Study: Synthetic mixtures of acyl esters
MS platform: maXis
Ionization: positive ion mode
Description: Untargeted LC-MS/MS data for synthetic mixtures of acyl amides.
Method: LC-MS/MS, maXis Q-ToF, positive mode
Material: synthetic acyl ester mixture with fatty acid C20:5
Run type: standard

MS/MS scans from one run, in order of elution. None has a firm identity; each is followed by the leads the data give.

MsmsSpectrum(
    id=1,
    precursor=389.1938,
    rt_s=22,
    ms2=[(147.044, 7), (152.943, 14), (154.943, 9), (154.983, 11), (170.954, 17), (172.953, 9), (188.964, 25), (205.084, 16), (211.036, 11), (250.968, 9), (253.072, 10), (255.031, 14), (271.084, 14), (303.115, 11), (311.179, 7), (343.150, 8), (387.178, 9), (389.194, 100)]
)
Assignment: Tentative composition C20H30NaO6+.

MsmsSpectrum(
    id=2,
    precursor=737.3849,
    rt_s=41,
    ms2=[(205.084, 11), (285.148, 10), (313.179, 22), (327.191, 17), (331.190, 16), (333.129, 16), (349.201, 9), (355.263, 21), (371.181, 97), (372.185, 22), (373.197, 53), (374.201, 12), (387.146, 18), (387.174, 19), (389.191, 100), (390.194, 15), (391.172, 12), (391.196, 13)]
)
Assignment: Candidate ion formulas, none certain: C37H57N2O13+, score 0.10.

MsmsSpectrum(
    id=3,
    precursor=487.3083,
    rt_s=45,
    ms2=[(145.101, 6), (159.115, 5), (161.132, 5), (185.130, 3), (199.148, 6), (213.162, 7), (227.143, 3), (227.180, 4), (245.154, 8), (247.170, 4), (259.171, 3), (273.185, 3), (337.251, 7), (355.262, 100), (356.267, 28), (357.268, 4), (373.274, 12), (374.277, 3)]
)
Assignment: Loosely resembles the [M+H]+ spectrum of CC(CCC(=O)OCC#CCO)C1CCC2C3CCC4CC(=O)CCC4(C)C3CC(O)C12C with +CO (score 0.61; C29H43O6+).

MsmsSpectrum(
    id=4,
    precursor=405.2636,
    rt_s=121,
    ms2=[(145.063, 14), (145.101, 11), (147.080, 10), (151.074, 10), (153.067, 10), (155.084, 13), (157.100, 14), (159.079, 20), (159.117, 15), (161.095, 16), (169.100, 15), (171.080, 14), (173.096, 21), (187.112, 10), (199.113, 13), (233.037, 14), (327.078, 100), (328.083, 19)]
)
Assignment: Ion formula C24H37O5+; adduct and structure open. Some main peaks are unassigned, so the spectrum may be mixed.

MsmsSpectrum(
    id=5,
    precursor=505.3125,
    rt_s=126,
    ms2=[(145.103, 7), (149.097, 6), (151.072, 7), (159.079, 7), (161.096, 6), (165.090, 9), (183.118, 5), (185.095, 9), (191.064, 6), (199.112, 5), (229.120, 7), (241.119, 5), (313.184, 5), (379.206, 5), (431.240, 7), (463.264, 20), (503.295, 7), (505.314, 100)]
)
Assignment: Mass differences fit C3H6 to 463.264.

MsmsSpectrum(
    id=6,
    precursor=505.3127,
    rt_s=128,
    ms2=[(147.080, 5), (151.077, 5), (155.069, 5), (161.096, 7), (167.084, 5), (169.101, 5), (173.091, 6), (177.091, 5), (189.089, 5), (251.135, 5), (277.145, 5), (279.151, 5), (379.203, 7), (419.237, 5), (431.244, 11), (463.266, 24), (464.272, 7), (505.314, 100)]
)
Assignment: Mass differences fit C3H6 to 463.266. Small ions: 173.091 C7H13N2O3+.

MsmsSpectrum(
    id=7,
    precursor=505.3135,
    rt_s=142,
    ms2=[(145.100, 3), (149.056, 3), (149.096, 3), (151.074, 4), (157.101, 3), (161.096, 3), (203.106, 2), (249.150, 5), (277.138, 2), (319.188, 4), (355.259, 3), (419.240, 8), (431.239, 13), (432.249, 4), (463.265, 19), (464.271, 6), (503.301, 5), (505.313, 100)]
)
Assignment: Mass differences fit C3H6 to 463.265. Small ions: 149.096 C10H13O+.

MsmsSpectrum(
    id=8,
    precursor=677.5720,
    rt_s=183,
    ms2=[(149.131, 14), (153.126, 13, "C10H17O+"), (157.121, 8, "C9H17O2+"), (163.148, 13, "C12H19+"), (167.141, 9), (171.137, 10, "C10H19O2+"), (177.163, 9, "C13H21+"), (181.159, 11, "C12H21O+"), (185.154, 9, "C11H21O2+"), (191.178, 8, "C14H23+"), (199.168, 11, "C12H23O2+"), (227.199, 9, "C14H27O2+"), (247.241, 49, "C18H31+"), (248.244, 8), (265.252, 88, "C18H33O+"), (266.257, 21), (283.263, 100, "C18H35O2+"), (284.266, 18)]
)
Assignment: Tentative composition C42H77O6+. A better scan would help confirm this. Confidence 0.78.

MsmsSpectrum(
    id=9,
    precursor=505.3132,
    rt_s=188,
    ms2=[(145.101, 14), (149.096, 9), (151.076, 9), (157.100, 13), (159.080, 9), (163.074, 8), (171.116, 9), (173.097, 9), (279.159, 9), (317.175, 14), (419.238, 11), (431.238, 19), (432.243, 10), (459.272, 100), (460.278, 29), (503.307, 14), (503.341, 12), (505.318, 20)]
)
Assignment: Mass differences fit C2H6O to 459.272. Small ions: 171.116 C13H15+.

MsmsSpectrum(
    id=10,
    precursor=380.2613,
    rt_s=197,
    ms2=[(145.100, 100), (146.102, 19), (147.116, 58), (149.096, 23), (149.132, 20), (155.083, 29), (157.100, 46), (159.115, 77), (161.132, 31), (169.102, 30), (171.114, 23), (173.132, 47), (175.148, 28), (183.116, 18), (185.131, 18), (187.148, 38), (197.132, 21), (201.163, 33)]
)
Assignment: Small ions: 173.132 C13H17+, 161.132 C12H17+, 149.132 C11H17+, 149.096 C10H13O+, 147.116 C11H15+.

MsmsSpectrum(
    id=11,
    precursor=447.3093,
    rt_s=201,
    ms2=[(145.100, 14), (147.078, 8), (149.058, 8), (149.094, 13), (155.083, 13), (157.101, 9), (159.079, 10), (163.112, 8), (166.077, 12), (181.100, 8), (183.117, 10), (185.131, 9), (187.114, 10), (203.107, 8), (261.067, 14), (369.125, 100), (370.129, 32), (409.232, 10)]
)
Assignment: Tentative composition C27H43O5+. A better scan would help confirm this. Some main peaks are unassigned, so the spectrum may be mixed.

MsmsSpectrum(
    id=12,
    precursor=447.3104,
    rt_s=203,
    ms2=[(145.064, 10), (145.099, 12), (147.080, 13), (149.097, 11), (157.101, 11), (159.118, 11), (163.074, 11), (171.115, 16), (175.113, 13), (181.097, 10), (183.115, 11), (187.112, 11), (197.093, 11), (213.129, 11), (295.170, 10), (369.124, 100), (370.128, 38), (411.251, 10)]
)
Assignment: Tentative composition C27H43O5+. Some main peaks are unassigned, so the spectrum may be mixed.

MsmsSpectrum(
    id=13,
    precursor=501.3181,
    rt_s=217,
    ms2=[(145.064, 6, "C10H9O+"), (147.080, 7, "C10H11O+"), (151.075, 8, "C9H11O2+"), (159.114, 8), (161.093, 8, "C9H14NaO+"), (167.068, 7, "C7H12NaO3+"), (171.119, 8), (173.092, 7), (175.114, 8), (183.117, 7, "C14H15+"), (185.093, 6, "C11H14NaO+"), (185.129, 7), (199.114, 6), (203.106, 7, "C13H15O2+"), (427.246, 13, "C24H36NaO5+ loss of C4H10O"), (431.242, 6), (459.273, 11), (501.318, 100, "C28H46NaO6+ precursor")]
)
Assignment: Tentative composition C28H46NaO6+. Confidence 0.53.

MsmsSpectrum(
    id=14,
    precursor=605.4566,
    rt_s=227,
    ms2=[(145.100, 44), (147.116, 70, "C11H15+"), (149.132, 45, "C11H17+"), (157.101, 29), (159.117, 41, "C12H15+"), (161.095, 26, "C11H13O+"), (161.132, 62, "C12H17+"), (163.148, 26, "C12H19+"), (171.117, 28, "C13H15+"), (173.131, 35, "C13H17+"), (175.148, 61, "C13H19+"), (189.163, 38, "C14H21+"), (197.132, 25, "C15H17+"), (201.163, 25, "C15H21+"), (219.138, 24, "C14H19O2+"), (221.152, 26, "C14H21O2+"), (303.231, 100, "C20H31O2+"), (605.457, 32, "C40H61O4+ precursor")]
)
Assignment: Tentative composition C40H61O4+. Confidence 0.89.

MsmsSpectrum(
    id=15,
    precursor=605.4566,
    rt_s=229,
    ms2=[(145.101, 43), (147.116, 65, "C11H15+"), (149.095, 20, "C10H13O+"), (149.131, 33, "C11H17+"), (159.116, 36, "C12H15+"), (161.132, 55, "C12H17+"), (163.147, 20, "C12H19+"), (171.116, 20, "C13H15+"), (173.131, 29, "C13H17+"), (175.147, 51, "C13H19+"), (183.116, 28, "C14H15+"), (189.163, 28, "C14H21+"), (201.127, 20, "C14H17O+"), (221.153, 26, "C14H21O2+"), (233.152, 24, "C15H21O2+"), (303.232, 100, "C20H31O2+"), (304.235, 22), (605.457, 34, "C40H61O4+ precursor")]
)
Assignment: Tentative composition C40H61O4+. Confidence 0.89.

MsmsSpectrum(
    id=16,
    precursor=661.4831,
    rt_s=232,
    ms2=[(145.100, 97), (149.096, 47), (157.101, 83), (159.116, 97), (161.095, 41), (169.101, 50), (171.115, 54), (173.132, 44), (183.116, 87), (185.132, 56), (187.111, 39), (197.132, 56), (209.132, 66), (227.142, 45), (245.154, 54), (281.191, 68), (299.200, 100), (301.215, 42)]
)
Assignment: Candidate ion formulas, none certain: C43H65O5+, score 0.70. Top candidate: [M+H]+ of C43H64O5. If C43H65O5+: main product ions: 301.215 C20H29O2+, 299.200 C20H27O2+, 281.191 C20H25O+, 245.154 C16H21O2+, 227.142 C16H19O+, 209.132 C16H17+, 197.132 C15H17+, 187.111 C13H15O+, 185.132 C14H17+, 183.116 C14H15+, 173.132 C13H17+, 161.095 C11H13O+, 159.116 C12H15+, 149.096 C10H13O+.

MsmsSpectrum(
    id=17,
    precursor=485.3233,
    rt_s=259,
    ms2=[(145.100, 13), (147.115, 8), (157.097, 7), (161.094, 17, "C9H14NaO+"), (165.092, 15), (187.072, 9, "C10H12NaO2+"), (193.085, 7, "C11H13O3+"), (195.118, 7), (205.082, 45, "C10H14NaO3+"), (285.147, 11), (299.159, 11), (313.176, 8, "C18H26NaO3+"), (369.241, 19, "C22H34NaO3+"), (370.240, 8), (411.249, 13, "C24H36NaO4+ loss of C4H10O"), (413.229, 13, "C23H34NaO5+ loss of C5H12"), (483.308, 48), (485.324, 100, "C28H46NaO5+ precursor")]
)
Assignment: Ion formula C28H46NaO5+; adduct and structure open. Another ion of the same compound would help confirm this. Confidence 0.92.

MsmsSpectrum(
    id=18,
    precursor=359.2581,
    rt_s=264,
    ms2=[(145.100, 100), (146.104, 16), (149.095, 59, "C10H13O+"), (151.075, 25, "C9H11O2+"), (155.085, 42, "C12H11+"), (157.101, 47), (159.116, 59, "C12H15+"), (161.096, 25, "C11H13O+"), (169.101, 28), (171.115, 30), (173.132, 31, "C13H17+"), (177.092, 17, "C11H13O2+"), (181.102, 19), (183.116, 26, "C14H15+"), (185.132, 15, "C14H17+"), (187.148, 56, "C14H19+"), (195.117, 20, "C15H15+"), (282.279, 38)]
)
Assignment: Ion formula C23H35O3+; adduct and structure open. Confidence 0.99.

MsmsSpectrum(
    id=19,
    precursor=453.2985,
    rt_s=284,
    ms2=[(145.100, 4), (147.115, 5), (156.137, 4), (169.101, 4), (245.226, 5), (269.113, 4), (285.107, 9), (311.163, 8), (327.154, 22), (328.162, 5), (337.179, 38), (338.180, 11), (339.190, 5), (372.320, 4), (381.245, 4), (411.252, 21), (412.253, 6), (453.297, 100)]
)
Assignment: No annotation.

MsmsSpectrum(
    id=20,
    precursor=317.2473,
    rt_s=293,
    ms2=[(145.100, 94), (147.117, 97, "C11H15+"), (149.094, 37), (149.131, 41), (157.100, 39), (159.116, 83, "C12H15+"), (161.132, 100, "C12H17+"), (171.115, 38), (173.131, 57), (175.147, 66, "C13H19+"), (183.118, 35), (185.132, 30, "C14H17+"), (187.148, 30, "C14H19+"), (197.133, 30), (201.162, 42), (267.209, 38), (285.221, 33, "C20H29O+ loss of CH4O"), (317.247, 89, "C21H33O2+ precursor")]
)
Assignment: Tentatively the lipid FA 20:5 methyl ester (C21H32O2, [M+H]+). Confidence 0.66.

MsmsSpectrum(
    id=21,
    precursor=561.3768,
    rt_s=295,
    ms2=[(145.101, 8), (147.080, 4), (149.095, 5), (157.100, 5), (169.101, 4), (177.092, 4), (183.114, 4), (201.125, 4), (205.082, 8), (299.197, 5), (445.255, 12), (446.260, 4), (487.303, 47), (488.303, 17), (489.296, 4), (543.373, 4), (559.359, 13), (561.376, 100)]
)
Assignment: No annotation.

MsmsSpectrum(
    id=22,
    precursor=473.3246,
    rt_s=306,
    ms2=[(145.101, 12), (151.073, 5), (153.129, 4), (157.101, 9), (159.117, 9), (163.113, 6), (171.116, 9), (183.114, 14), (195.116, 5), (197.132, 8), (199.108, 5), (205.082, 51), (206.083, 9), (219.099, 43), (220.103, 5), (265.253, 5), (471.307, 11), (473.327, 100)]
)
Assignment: Unknown.

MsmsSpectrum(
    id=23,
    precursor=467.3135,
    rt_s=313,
    ms2=[(147.079, 8, "C10H11O+"), (157.100, 4), (159.081, 4, "C11H11O+"), (161.095, 4, "C11H13O+"), (165.090, 25, "C10H13O2+"), (171.121, 3), (173.132, 4, "C13H17+"), (179.064, 3), (181.102, 3), (183.098, 9, "C8H16NaO3+"), (185.133, 3, "C14H17+"), (191.103, 4, "C10H16NaO2+"), (209.130, 4), (325.176, 4, "C19H26NaO3+"), (325.214, 11), (332.291, 11), (465.319, 5), (467.314, 100, "C28H44NaO4+ precursor")]
)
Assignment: [M+Na]+ of C28H44O4; a weak lead is CCC=CCC=CCC=CCC=CCC=CCCCC(=O)OC(CCCCC)CC(=O)O or something close to it. Class: Fatty Acyls. Another ion of the same compound would help confirm this. Confidence 0.52.

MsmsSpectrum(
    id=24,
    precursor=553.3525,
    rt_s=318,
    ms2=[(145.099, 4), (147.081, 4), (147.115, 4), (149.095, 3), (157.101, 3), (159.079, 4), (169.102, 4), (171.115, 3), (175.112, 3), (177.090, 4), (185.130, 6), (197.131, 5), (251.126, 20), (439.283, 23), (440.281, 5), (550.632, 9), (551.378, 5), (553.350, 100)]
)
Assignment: Tentative composition C34H49O6+.

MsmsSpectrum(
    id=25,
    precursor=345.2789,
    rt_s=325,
    ms2=[(145.100, 52), (147.116, 59, "C11H15+"), (149.095, 20, "C10H13O+"), (157.100, 24), (159.116, 38, "C12H15+"), (161.132, 64, "C12H17+"), (171.117, 20, "C13H15+"), (173.132, 32, "C13H17+"), (175.147, 38, "C13H19+"), (183.116, 23, "C14H15+"), (187.147, 20, "C14H19+"), (189.164, 20, "C14H21+"), (201.127, 19, "C14H17O+"), (201.164, 19, "C15H21+"), (267.210, 21, "C20H27+ loss of C3H10O2"), (285.221, 22, "C20H29O+ loss of C3H8O"), (303.232, 100, "C20H31O2+ loss of C3H6"), (304.236, 21)]
)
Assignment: Tentatively the lipid FA 20:5 ester of isopropanol (C23H36O2, [M+H]+). Confidence 0.56.
